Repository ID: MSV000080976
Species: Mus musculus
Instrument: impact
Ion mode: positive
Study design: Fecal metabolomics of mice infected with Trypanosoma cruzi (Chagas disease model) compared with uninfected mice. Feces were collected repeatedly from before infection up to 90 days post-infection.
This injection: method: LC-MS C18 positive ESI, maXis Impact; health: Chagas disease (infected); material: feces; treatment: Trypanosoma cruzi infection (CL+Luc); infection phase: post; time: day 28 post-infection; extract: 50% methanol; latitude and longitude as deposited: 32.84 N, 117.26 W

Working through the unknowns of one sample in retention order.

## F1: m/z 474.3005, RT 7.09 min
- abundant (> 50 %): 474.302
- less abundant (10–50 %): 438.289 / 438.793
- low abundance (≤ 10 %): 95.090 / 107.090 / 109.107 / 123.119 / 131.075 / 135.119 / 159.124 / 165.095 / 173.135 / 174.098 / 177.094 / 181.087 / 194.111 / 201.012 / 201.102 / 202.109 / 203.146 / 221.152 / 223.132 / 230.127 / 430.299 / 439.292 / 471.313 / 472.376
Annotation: No formula scored well. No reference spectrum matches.

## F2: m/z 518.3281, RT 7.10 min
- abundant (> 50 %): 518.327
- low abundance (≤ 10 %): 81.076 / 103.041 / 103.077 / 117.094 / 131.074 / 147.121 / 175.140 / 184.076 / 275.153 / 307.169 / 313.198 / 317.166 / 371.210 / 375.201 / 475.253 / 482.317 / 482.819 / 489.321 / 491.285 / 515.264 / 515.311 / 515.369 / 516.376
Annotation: Best ion formula, uncertain: C26H49NO7P+. A better scan would help confirm this.

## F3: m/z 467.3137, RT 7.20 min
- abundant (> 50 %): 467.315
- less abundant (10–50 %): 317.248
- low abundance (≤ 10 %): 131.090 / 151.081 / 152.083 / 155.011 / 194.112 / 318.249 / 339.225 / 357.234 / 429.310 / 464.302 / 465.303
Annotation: Best ion formula, uncertain: C28H44NaO4+. A better scan would help confirm this. Confidence 0.77.

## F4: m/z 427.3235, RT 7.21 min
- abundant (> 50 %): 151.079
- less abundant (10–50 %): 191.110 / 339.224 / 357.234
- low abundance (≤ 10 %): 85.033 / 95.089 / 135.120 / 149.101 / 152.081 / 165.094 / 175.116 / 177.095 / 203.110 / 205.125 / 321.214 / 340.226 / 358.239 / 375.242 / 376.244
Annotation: Ion C28H43O3+, likely [M+H]+ of C28H42O3; structure open. Much of the strong signal is not assigned to this ion.

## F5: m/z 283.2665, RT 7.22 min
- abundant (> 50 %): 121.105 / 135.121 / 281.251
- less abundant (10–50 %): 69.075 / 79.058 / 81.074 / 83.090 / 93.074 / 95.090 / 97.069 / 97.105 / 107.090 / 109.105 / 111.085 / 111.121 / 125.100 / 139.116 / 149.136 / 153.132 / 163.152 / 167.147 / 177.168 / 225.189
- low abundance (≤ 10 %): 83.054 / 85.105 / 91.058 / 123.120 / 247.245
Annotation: Best ion formula, uncertain: C18H35O2+. Much of the strong signal is not assigned to this ion.

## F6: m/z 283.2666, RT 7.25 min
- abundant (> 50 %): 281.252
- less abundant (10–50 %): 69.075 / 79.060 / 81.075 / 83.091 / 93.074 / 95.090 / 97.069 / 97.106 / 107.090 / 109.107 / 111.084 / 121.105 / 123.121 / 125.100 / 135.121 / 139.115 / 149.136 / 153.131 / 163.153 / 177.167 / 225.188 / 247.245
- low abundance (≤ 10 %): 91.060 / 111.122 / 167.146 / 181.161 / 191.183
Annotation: Best ion formula, uncertain: C18H35O2+. Much of the strong signal is not assigned to this ion.

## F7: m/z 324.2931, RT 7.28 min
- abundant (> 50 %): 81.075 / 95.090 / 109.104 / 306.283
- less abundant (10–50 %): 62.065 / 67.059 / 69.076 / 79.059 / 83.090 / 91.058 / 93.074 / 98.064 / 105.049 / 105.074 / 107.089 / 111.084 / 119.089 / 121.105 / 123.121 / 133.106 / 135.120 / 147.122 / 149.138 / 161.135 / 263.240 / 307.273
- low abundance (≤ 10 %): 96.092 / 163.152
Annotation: The ion is C20H38NO2+. A better scan would help confirm this. Much of the strong signal is not assigned to this ion.

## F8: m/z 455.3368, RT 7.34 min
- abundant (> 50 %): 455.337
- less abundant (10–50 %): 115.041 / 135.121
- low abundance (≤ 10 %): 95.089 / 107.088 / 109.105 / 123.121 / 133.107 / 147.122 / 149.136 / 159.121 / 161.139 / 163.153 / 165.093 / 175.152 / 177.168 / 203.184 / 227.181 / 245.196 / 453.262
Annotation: Best ion formula, uncertain: C24H48NaO6+. A better scan would help confirm this.

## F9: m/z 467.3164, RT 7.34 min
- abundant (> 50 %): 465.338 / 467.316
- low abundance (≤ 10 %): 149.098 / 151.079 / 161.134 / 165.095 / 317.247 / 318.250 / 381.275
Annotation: Best ion formula, uncertain: C28H44NaO4+. A better scan would help confirm this.

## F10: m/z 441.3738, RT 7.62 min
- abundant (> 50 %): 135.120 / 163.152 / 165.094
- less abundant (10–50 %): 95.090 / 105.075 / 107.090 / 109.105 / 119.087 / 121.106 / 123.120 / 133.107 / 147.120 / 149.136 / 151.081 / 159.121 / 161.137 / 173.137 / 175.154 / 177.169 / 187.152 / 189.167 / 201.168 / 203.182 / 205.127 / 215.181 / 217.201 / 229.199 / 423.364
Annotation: The ion is C30H49O2+. Much of the strong signal is not assigned to this ion.

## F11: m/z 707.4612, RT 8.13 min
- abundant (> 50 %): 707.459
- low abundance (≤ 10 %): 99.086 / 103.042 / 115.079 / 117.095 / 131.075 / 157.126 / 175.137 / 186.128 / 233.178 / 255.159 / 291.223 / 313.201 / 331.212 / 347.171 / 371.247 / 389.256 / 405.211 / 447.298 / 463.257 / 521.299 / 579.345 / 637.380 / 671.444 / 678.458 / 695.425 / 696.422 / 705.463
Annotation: Best ion formula, uncertain: C34H68NaO13+. A better scan would help confirm this.

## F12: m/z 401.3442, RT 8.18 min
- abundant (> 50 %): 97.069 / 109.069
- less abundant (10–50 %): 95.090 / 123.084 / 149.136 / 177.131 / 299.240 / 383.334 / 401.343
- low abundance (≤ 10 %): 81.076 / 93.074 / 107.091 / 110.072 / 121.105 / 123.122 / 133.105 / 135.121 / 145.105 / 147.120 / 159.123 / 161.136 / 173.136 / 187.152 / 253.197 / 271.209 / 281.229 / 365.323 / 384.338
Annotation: Ion C27H45O2+, likely [M+H]+ of C27H44O2; structure open. Much of the strong signal is not assigned to this ion.

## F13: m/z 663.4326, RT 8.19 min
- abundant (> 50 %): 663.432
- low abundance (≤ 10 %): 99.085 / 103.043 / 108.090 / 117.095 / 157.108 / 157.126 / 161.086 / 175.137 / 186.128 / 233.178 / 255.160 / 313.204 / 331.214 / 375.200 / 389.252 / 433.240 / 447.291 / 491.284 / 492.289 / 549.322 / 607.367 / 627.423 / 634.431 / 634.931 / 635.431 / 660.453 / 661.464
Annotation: Precursor loses C4H8 to 607.367. No formula scored well. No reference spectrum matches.

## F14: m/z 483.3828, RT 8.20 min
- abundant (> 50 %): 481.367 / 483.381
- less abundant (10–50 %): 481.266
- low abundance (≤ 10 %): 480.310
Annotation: Best ion formula, uncertain: C30H52NaO3+.

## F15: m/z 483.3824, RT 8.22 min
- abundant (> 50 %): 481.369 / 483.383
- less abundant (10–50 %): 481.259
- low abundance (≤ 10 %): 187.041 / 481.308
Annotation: Best ion formula, uncertain: C30H52NaO3+.

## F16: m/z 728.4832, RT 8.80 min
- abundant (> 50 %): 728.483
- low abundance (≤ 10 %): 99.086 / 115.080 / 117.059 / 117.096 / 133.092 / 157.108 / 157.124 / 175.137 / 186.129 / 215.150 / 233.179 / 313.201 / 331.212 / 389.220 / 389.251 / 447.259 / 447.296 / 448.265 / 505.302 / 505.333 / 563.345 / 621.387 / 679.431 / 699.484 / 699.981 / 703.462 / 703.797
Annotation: No formula scored well. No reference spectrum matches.

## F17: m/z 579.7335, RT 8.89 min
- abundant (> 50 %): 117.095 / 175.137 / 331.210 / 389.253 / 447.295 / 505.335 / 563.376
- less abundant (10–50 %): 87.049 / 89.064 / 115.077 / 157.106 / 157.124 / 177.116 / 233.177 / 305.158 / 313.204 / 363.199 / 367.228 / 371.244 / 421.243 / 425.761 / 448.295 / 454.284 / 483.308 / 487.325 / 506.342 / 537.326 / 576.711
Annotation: No formula scored well. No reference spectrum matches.

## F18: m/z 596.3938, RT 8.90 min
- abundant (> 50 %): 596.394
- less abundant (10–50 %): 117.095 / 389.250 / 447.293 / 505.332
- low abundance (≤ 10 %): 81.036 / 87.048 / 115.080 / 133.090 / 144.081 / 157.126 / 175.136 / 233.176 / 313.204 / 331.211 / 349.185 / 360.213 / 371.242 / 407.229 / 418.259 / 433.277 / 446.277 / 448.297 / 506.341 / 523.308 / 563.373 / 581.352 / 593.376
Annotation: Precursor loses C3H9NO2 to 505.332. No formula scored well. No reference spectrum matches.

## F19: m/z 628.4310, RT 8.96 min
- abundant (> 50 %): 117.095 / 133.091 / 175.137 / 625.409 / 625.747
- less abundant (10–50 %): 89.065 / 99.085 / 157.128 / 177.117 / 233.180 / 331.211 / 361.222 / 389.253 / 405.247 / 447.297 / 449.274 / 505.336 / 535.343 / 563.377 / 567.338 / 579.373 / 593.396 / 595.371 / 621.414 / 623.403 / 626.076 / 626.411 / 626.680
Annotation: Reads as siloxane background ion. A better scan would help confirm this. Confidence 0.93.
